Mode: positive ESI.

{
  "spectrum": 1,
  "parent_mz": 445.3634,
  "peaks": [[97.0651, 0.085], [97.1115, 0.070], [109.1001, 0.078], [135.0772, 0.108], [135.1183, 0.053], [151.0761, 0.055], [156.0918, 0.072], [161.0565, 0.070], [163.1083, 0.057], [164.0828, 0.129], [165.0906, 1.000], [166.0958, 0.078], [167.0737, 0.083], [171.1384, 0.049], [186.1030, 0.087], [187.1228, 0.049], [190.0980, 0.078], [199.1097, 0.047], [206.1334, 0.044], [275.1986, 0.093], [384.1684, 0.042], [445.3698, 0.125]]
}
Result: Composition C29H49O3+; not identified further. A better scan would help confirm this. (p = 0.93). tR 19.4 min.
Fragment ions: 445.3698 = C29H49O3+ precursor; 171.1384 = C10H19O2+; 165.0906 = C10H13O2+; 164.0828 = C10H12O2+•; 109.1001 = C8H13+; 97.0651 = C6H9O+

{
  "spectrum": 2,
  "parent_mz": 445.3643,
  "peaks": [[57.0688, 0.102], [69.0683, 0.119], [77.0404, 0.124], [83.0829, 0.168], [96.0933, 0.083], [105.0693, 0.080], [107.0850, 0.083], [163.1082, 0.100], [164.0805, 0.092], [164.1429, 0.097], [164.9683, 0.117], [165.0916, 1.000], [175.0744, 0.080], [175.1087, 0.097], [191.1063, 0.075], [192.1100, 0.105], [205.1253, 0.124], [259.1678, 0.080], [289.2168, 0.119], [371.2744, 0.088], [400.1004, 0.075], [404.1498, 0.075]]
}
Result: Tentative composition C29H49O3+. (p = 0.59). tR 19.5 min.
Fragment ions: 289.2168 = C19H29O2+; 259.1678 = C17H23O2+; 191.1063 = C12H15O2+; 175.0744 = C11H11O2+; 165.0916 = C10H13O2+; 107.0850 = C8H11+; 105.0693 = C8H9+; 57.0688 = C4H9+

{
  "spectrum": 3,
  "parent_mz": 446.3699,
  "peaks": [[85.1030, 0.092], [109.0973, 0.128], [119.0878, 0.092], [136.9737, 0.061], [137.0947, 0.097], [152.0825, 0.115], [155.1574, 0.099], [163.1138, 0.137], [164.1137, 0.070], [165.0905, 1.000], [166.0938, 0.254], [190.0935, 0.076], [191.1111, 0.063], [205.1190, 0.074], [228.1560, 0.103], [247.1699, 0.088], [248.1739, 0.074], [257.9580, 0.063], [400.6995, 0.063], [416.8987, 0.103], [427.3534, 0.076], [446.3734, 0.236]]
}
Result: Tentative composition C29H49O3+. What was isolated is the M+1 isotope of that ion. (p = 0.56). tR 19.5 min.

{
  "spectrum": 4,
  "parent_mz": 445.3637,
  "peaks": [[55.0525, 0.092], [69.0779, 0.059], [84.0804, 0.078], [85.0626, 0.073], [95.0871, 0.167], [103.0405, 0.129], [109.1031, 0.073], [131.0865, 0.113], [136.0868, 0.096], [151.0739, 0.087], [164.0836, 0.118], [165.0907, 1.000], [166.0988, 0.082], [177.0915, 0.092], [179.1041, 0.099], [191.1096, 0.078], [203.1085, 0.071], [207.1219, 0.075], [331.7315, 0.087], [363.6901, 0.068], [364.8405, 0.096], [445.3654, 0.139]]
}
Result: Tentative composition C29H49O3+. A better scan would help confirm this. (p = 0.88). tR 19.6 min.
Fragment ions: 445.3654 = C29H49O3+ precursor; 177.0915 = C11H13O2+; 165.0907 = C10H13O2+; 164.0836 = C10H12O2+•

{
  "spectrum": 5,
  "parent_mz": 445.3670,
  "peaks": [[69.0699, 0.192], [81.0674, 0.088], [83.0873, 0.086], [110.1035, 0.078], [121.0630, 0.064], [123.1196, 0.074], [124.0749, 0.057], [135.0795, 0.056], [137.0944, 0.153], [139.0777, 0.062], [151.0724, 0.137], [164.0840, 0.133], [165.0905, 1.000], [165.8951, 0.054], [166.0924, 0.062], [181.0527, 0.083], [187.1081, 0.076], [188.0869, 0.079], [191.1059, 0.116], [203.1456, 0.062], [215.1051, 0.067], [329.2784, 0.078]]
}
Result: Tentative composition C29H49O3+. Class: Prenol lipids. (p = 0.59). tR 19.6 min.
Fragment ions: 191.1059 = C12H15O2+; 165.0905 = C10H13O2+; 135.0795 = C9H11O+; 69.0699 = C5H9+

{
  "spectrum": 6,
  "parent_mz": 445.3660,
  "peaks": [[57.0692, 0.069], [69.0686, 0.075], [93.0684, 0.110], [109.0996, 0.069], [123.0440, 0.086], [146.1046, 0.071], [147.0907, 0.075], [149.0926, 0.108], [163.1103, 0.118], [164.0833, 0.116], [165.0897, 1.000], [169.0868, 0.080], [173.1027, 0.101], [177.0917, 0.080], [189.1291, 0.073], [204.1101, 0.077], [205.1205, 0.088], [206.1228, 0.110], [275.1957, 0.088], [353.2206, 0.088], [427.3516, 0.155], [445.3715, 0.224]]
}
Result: Composition C29H49O3+; not identified further. tR 19.6 min.

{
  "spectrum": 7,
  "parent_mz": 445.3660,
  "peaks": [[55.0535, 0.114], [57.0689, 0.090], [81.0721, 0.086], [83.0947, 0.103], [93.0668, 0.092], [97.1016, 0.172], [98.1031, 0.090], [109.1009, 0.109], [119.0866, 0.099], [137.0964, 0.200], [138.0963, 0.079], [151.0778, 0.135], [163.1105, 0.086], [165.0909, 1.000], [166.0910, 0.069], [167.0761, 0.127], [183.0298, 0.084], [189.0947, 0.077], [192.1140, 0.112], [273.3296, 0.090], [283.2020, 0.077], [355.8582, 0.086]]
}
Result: Ion C29H49O3+, likely [M+H]+ of C29H48O3; structure open. (p = 0.80). tR 19.6 min.
Fragment ions: 192.1140 = C12H16O2+•; 165.0909 = C10H13O2+; 163.1105 = C11H15O+; 137.0964 = C9H13O+; 109.1009 = C8H13+; 97.1016 = C7H13+; 57.0689 = C4H9+; 55.0535 = C4H7+

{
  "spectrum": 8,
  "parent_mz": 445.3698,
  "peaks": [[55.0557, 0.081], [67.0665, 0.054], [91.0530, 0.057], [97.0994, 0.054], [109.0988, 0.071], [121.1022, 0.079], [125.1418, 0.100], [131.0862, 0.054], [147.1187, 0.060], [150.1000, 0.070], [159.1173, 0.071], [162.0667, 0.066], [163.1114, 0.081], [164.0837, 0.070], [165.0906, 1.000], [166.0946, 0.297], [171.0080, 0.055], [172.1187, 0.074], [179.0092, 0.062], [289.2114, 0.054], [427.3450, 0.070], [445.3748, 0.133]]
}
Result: Fragments with one fitting formula: 172.1187 C6H14N5O+, 163.1114 C11H15O+. tR 19.7 min.

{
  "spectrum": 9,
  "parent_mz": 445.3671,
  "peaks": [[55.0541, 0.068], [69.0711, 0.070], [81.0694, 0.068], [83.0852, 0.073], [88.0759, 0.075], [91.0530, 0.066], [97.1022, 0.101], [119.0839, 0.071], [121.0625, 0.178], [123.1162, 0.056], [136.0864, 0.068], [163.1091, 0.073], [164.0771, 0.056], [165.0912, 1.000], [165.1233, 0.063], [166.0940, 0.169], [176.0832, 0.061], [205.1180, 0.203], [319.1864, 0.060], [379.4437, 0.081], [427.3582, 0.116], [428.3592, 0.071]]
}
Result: Tentative composition C29H49O3+. (p = 0.58). tR 19.7 min.
Fragment ions: 165.0912 = C10H13O2+; 123.1162 = C9H15+; 83.0852 = C6H11+; 81.0694 = C6H9+; 55.0541 = C4H7+

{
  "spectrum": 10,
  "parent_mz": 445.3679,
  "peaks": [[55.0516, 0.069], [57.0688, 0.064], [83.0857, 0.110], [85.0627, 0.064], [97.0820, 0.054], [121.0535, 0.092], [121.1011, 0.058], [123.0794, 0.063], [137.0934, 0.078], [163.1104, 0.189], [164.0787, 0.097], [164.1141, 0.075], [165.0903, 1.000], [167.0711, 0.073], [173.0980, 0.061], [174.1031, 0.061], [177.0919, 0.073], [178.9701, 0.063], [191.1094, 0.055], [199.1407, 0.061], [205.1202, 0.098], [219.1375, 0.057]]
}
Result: Composition C29H49O3+; not identified further. A better scan would help confirm this. (p = 0.93). tR 19.7 min.
Fragment ions: 219.1375 = C14H19O2+; 165.0903 = C10H13O2+; 123.0794 = C8H11O+; 121.1011 = C9H13+; 83.0857 = C6H11+; 57.0688 = C4H9+

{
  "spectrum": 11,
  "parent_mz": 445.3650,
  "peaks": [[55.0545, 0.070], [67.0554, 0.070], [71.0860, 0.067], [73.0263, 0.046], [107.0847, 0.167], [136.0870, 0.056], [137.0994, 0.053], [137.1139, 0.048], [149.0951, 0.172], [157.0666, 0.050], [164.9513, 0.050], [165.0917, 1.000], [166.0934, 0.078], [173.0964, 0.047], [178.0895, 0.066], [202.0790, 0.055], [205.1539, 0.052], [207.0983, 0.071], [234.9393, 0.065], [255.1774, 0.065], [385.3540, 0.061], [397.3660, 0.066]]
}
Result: Ion C29H49O3+, likely [M+H]+ of C29H48O3; structure open. (p = 0.75). tR 19.7 min.
Fragment ions: 173.0964 = C12H13O+; 165.0917 = C10H13O2+; 149.0951 = C10H13O+; 107.0847 = C8H11+; 71.0860 = C5H11+; 55.0545 = C4H7+

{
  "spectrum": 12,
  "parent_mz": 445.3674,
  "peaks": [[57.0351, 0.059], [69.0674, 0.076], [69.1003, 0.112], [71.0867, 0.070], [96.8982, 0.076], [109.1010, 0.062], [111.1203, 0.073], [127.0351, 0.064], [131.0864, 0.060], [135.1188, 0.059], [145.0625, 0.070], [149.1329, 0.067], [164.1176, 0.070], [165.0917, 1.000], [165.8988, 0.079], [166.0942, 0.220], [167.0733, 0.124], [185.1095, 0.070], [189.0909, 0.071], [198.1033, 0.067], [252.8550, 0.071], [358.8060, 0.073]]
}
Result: Composition C29H49O3+; not identified further. A better scan would help confirm this. tR 19.7 min.

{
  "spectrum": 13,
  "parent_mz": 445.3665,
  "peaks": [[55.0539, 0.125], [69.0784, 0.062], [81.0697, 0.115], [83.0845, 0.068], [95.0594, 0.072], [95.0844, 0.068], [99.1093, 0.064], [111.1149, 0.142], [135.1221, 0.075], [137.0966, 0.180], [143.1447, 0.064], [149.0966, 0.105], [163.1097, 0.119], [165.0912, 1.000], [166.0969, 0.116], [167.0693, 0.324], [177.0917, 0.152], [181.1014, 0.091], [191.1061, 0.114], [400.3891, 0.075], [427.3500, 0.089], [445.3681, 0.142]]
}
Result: Tentative composition C29H49O3+. (p = 0.83). tR 19.9 min.
Fragment ions: 445.3681 = C29H49O3+ precursor; 191.1061 = C12H15O2+; 181.1014 = C14H13+; 167.0693 = C9H11O3+; 165.0912 = C10H13O2+; 149.0966 = C10H13O+; 137.0966 = C9H13O+; 95.0844 = C7H11+; 83.0845 = C6H11+; 81.0697 = C6H9+; 55.0539 = C4H7+

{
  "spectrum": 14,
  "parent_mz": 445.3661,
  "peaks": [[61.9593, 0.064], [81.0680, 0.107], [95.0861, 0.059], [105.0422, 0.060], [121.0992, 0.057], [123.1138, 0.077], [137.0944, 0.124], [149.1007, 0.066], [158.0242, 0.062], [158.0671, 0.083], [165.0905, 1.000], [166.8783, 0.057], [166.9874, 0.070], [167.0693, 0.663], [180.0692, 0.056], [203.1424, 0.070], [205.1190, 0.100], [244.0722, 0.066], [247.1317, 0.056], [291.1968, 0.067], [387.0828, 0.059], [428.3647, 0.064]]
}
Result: Ion C29H49O3+, likely [M+H]+ of C29H48O3; structure open. (p = 0.79). tR 19.9 min.
Fragment ions: 247.1317 = C15H19O3+; 203.1424 = C14H19O+; 167.0693 = C9H11O3+; 165.0905 = C10H13O2+; 95.0861 = C7H11+

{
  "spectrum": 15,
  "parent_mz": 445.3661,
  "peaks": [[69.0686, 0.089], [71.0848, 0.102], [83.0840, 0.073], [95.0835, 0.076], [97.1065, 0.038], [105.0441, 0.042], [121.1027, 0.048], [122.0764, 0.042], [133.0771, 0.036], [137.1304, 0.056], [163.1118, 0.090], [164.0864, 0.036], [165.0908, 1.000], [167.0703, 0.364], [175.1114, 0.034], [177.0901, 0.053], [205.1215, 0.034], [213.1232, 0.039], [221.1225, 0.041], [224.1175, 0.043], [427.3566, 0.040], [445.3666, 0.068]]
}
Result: Ion C29H49O3+, likely [M+H]+ of C29H48O3; structure open. (p = 0.80). tR 19.9 min.
Fragment ions: 445.3666 = C29H49O3+ precursor; 177.0901 = C11H13O2+; 167.0703 = C9H11O3+; 165.0908 = C10H13O2+; 163.1118 = C11H15O+; 71.0848 = C5H11+

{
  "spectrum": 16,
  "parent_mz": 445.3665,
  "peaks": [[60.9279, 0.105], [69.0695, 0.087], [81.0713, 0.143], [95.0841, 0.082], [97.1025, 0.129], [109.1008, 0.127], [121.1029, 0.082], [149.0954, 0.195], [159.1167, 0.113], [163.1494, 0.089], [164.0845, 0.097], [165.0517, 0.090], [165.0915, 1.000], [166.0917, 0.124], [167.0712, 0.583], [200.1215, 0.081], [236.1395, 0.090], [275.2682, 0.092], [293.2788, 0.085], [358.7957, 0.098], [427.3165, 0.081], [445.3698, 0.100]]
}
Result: Tentative composition C29H49O3+. Class: Prenol lipids. (p = 0.83). tR 19.9 min.
Fragment ions: 445.3698 = C29H49O3+ precursor; 165.0915 = C10H13O2+; 159.1167 = C12H15+; 149.0954 = C10H13O+; 109.1008 = C8H13+; 69.0695 = C5H9+

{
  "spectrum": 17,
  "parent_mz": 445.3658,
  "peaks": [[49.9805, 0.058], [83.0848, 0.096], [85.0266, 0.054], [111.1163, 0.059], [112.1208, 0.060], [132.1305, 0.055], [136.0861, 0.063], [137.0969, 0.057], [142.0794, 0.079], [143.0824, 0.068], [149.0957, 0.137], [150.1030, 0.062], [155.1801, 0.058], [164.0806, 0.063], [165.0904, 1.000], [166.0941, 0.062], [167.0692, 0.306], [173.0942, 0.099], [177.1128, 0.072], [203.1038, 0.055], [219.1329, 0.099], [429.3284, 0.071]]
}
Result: Ion C29H49O3+, likely [M+H]+ of C29H48O3; structure open. (p = 0.83). tR 19.9 min.
Fragment ions: 167.0692 = C9H11O3+; 165.0904 = C10H13O2+; 155.1801 = C11H23+; 149.0957 = C10H13O+; 111.1163 = C8H15+; 83.0848 = C6H11+

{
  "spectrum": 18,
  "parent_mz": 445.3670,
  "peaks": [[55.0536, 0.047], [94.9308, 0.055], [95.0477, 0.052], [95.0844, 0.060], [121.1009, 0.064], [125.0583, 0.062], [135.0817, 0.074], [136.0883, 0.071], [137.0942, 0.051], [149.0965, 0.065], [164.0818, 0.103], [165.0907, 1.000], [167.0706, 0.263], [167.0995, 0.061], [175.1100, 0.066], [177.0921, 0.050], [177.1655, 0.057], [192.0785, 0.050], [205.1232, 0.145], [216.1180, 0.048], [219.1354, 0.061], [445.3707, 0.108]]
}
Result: Tentative composition C29H49O3+. (p = 0.66). tR 19.9 min.
Fragment ions: 445.3707 = C29H49O3+ precursor; 167.0706 = C9H11O3+; 165.0907 = C10H13O2+; 149.0965 = C10H13O+; 121.1009 = C9H13+; 95.0844 = C7H11+; 55.0536 = C4H7+

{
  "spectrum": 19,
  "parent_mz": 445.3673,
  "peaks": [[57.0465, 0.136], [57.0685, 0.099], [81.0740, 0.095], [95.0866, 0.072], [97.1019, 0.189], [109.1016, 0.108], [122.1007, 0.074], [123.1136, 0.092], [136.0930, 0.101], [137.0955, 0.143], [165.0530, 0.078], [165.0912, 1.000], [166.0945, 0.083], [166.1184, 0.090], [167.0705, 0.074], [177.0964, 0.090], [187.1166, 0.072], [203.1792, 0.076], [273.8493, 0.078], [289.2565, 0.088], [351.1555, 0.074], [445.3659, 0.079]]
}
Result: Ion C29H49O3+, likely [M+H]+ of C29H48O3; structure open. A better scan would help confirm this. (p = 0.77). tR 19.9 min.
Fragment ions: 445.3659 = C29H49O3+ precursor; 203.1792 = C15H23+; 167.0705 = C9H11O3+; 165.0912 = C10H13O2+; 137.0955 = C9H13O+; 109.1016 = C8H13+; 97.1019 = C7H13+

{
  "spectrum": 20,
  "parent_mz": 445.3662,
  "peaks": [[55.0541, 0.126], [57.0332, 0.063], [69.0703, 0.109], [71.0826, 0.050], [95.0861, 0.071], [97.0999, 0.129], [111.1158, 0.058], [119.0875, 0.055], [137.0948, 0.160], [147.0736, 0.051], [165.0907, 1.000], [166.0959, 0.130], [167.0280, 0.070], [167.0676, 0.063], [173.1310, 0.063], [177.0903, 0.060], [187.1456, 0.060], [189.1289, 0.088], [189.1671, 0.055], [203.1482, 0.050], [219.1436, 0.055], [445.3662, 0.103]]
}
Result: Ion C29H49O3+, likely [M+H]+ of C29H48O3; structure open. (p = 0.78). tR 19.9 min.
Fragment ions: 445.3662 = C29H49O3+ precursor; 177.0903 = C11H13O2+; 165.0907 = C10H13O2+; 137.0948 = C9H13O+; 111.1158 = C8H15+; 95.0861 = C7H11+; 69.0703 = C5H9+; 57.0332 = C3H5O+; 55.0541 = C4H7+

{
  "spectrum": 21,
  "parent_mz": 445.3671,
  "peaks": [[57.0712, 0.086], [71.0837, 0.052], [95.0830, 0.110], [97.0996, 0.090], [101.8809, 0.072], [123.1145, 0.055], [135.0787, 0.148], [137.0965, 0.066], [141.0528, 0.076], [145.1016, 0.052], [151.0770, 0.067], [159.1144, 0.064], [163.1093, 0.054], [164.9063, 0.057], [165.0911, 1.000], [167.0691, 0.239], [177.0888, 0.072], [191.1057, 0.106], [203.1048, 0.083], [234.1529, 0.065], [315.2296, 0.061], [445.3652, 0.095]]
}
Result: Ion C29H49O3+, likely [M+H]+ of C29H48O3; structure open. A better scan would help confirm this. (p = 0.73). tR 19.9 min.
Fragment ions: 445.3652 = C29H49O3+ precursor; 191.1057 = C12H15O2+; 167.0691 = C9H11O3+; 165.0911 = C10H13O2+; 145.1016 = C11H13+; 137.0965 = C9H13O+

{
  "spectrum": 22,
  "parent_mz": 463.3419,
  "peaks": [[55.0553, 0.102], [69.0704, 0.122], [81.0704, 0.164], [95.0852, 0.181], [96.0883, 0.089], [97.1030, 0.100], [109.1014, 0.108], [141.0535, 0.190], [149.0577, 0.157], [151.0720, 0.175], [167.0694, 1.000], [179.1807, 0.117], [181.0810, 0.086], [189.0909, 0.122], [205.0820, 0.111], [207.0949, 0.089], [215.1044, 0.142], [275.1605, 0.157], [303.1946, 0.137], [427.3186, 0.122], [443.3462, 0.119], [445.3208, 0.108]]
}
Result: Composition C28H47O5+; not identified further. A better scan would help confirm this. (p = 0.93). tR 20.0 min.
Fragment ions: 427.3186 = C28H43O3+ (2 H2O lost); 303.1946 = C19H27O3+; 189.0909 = C12H13O2+; 167.0694 = C9H11O3+; 141.0535 = C7H9O3+; 109.1014 = C8H13+; 95.0852 = C7H11+; 81.0704 = C6H9+; 69.0704 = C5H9+

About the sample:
Source: Nepenthes x ventrata
Mass spectrometer: Bruker Daltonics maXis series
Sample: time: 72 h; treatment: fed Drosophila melanogaster; material: leaf blade; extract: polar (methanol buffer); method: concentrated injection, positive mode
Data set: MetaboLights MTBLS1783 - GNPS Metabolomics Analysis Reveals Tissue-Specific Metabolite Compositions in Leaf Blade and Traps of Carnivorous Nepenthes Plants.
